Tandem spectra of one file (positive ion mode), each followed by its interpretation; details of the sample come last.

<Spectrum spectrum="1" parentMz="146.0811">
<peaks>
  <p mz="56.050" intensity="157" label="C3H6N+ (C3H6O3 lost)"/>
  <p mz="62.929" intensity="484"/>
  <p mz="64.016" intensity="535"/>
  <p mz="72.081" intensity="1000" label="C4H10N+ (C2H2O3 lost)"/>
  <p mz="72.089" intensity="126"/>
  <p mz="81.034" intensity="264" label="C5H5O+ (CH7NO2 lost)"/>
  <p mz="92.003" intensity="141"/>
  <p mz="98.976" intensity="116"/>
  <p mz="105.070" intensity="169"/>
  <p mz="112.112" intensity="257"/>
  <p mz="146.081" intensity="351" label="C6H12NO3+ precursor"/>
</peaks>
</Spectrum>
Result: C6H12NO3+; most likely C6H11NO3 as [M+H]+. No structure assigned. Likely class: Carboxylic acids and derivatives. Observed at 739 s. CE 53.
Chance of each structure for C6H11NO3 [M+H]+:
O=C(O)C1CCC(O)CN1, p=0.07
3-amino-4-methyl-2-oxopentanoic acid, CC(C)C(N)C(=O)C(=O)O, p=0.05
2-formamido-3-methylbutanoic acid, CC(C)C(NC=O)C(=O)O, p=0.05
none of these, p=0.83

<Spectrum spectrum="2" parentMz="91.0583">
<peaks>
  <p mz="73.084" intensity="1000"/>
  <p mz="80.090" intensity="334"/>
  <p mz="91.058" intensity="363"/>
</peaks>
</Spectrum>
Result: The ion is C3H8NO2+. The selected precursor is its M+1 isotope peak. Observed at 736 s. CE 53.

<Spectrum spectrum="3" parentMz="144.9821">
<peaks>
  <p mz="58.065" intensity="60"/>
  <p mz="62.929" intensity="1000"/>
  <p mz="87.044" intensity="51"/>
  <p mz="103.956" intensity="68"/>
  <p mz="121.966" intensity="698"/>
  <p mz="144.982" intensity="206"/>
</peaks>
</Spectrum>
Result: Reads as inorganic or metal-containing ion. Observed at 739 s. CE 53.

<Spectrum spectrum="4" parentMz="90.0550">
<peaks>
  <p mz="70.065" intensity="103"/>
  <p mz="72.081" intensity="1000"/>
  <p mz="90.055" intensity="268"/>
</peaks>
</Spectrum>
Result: Tentative composition C3H8NO2+. Possibly formed in the source. Some main peaks are unassigned, so the spectrum may be mixed. Observed at 738 s. CE 53.

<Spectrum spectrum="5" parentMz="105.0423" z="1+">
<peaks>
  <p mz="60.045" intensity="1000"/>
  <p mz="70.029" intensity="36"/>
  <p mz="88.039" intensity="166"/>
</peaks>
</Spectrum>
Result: Tentative composition C4H6N2Na+. Another ion of the same compound would help confirm this. Some main peaks are unassigned, so the spectrum may be mixed. Observed at 741 s. CE 53.

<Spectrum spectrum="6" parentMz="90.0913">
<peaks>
  <p mz="70.065" intensity="102"/>
  <p mz="72.081" intensity="1000" label="C4H10N+ (H2O lost)"/>
  <p mz="90.091" intensity="442" label="C4H12NO+ precursor"/>
</peaks>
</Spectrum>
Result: Likely Dimethylethanolamine, CN(C)CCO (C4H11NO, [M+H]+). Likely class: Organonitrogen compounds. The spectrum may be mixed. Observed at 742 s. CE 53.
Chance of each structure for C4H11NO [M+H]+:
Dimethylethanolamine, CN(C)CCO, p=0.77
none of these, p=0.23

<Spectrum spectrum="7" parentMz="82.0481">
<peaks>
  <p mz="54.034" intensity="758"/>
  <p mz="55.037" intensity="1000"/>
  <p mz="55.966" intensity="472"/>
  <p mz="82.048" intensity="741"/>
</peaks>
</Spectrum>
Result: The ion is C4H5N2+. The selected precursor is its M+1 isotope peak. Observed at 736 s. CE 53.

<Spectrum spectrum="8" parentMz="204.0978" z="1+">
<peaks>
  <p mz="68.050" intensity="108" label="C4H6N+"/>
  <p mz="70.029" intensity="157" label="C3H4NO+"/>
  <p mz="71.049" intensity="103" label="C4H7O+"/>
  <p mz="71.060" intensity="220" label="C3H7N2+"/>
  <p mz="80.013" intensity="164" label="C4H2NO+"/>
  <p mz="85.028" intensity="154" label="C4H5O2+"/>
  <p mz="87.055" intensity="369" label="C3H7N2O+"/>
  <p mz="96.045" intensity="147" label="C5H6NO+"/>
  <p mz="99.055" intensity="321" label="C4H7N2O+"/>
  <p mz="111.034" intensity="83"/>
  <p mz="124.039" intensity="1000" label="C6H6NO2+ (CH8N2O2 lost)"/>
  <p mz="143.856" intensity="73"/>
  <p mz="145.061" intensity="221" label="C5H9N2O3+ (C2H5NO lost)"/>
  <p mz="148.946" intensity="73"/>
  <p mz="158.129" intensity="87"/>
  <p mz="160.126" intensity="77"/>
  <p mz="163.983" intensity="78"/>
  <p mz="170.045" intensity="367"/>
  <p mz="187.072" intensity="233" label="C7H11N2O4+ (NH3 lost)"/>
</peaks>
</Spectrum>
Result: Tentatively Asn-Ala, CC(NC(=O)C(N)CC(N)=O)C(=O)O or a related isomer (C7H13N3O4, [M+H]+). Likely class: Carboxylic acids and derivatives. Observed at 742 s. CE 53.
Chance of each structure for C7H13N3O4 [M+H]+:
Asn-Ala, CC(NC(=O)C(N)CC(N)=O)C(=O)O, p=0.65
none of these, p=0.35

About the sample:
Mass spectrometer: Thermo Q Exactive Orbitrap
Sample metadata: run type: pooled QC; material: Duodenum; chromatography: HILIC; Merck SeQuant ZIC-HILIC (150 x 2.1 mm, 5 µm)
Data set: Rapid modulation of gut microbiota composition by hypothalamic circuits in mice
